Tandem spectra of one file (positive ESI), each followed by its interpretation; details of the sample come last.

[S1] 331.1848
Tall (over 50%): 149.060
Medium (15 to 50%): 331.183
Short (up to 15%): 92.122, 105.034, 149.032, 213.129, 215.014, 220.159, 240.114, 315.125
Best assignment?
[M+Na]+ of C18H28O4; best candidate, uncertain: 2-(2-heptoxyethoxy)ethyl benzoate, CCCCCCCOCCOCCOC(=O)c1ccccc1. A better scan would help confirm this. Estimated probability 0.53. tR 5.8 min.
Chance of each structure for C18H28O4 [M+Na]+: 53% 2-(2-heptoxyethoxy)ethyl benzoate, CCCCCCCOCCOCCOC(=O)c1ccccc1 | 47% something else

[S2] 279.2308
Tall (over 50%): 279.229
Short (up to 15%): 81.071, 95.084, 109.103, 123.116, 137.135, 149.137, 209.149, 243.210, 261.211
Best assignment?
Ion formula C18H31O2+; adduct and structure open. tR 5.9 min.

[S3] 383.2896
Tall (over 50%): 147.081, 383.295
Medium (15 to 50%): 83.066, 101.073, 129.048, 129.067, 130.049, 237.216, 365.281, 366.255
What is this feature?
C21H39N2O4+; most likely C21H38N2O4 as [M+H]+. No structure assigned. tR 5.9 min.

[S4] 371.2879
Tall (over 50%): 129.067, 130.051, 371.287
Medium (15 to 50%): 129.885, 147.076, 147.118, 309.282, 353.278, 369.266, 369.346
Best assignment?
Neutral losses: H2O to 353.278. Small ions: 147.118 C11H15+. tR 5.9 min.

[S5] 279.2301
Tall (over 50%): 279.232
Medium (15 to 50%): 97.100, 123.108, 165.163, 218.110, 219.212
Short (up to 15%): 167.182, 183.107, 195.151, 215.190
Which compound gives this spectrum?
Best ion formula, uncertain: C18H31O2+. Much of the strong signal is not assigned to this ion. tR 6.0 min.

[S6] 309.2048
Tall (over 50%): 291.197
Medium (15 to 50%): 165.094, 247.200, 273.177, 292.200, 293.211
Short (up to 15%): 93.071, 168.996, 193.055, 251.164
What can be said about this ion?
Best ion formula, uncertain: C18H29O4+. Estimated probability 0.81. tR 5.8 min.

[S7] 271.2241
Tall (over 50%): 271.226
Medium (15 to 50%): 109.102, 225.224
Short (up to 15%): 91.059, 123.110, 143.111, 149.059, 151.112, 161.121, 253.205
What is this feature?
Best ion formula, uncertain: C16H31O3+. A better scan would help confirm this. tR 5.9 min.

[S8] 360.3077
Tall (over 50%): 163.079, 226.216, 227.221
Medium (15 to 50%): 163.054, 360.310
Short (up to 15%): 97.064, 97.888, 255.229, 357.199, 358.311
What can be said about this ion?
Best ion formula, uncertain: C20H42NO4+. A better scan would help confirm this. tR 5.9 min.

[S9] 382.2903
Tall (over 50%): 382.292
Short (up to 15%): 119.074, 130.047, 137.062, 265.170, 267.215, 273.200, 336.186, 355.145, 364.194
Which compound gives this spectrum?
Best ion formula, uncertain: C20H41NNaO4+. This ion alone may not settle the call. tR 5.9 min.

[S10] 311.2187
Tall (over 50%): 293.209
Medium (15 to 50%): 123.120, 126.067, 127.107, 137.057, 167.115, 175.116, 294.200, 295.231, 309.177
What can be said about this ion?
Ion formula C18H31O4+; adduct and structure open. A better scan would help confirm this. Much of the strong signal is not assigned to this ion. tR 5.9 min.

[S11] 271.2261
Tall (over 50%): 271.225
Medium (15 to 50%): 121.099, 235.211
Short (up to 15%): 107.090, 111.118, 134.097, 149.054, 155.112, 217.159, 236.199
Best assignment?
Best ion formula, uncertain: C16H31O3+. A better scan would help confirm this. tR 5.9 min.

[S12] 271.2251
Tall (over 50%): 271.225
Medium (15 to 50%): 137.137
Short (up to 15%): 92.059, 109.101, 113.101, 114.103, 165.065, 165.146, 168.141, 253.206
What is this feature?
Best ion formula, uncertain: C16H31O3+. A better scan would help confirm this. tR 6.0 min.

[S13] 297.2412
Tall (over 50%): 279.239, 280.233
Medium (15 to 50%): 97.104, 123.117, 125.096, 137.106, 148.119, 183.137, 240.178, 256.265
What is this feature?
Best ion formula, uncertain: C18H33O3+. A better scan would help confirm this. Much of the strong signal is not assigned to this ion. tR 5.9 min.

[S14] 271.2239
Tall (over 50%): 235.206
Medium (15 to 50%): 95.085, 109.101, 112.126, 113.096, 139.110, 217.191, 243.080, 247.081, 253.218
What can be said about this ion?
Ion formula C16H31O3+; adduct and structure open. A better scan would help confirm this. Estimated probability 0.91. tR 5.8 min.

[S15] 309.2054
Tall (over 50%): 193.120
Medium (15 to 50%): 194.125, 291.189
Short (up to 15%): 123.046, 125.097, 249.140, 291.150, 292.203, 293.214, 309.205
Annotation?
Best ion formula, uncertain: C18H29O4+. A better scan would help confirm this. Estimated probability 0.79. tR 5.8 min.

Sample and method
Source: Homo sapiens
Mass spectrometer: maXis
Treatment: decomposition of donor body outdoors
Extract: 80% methanol
Method: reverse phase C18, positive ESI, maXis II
Material: skin swab
Clinical group: deceased
Study: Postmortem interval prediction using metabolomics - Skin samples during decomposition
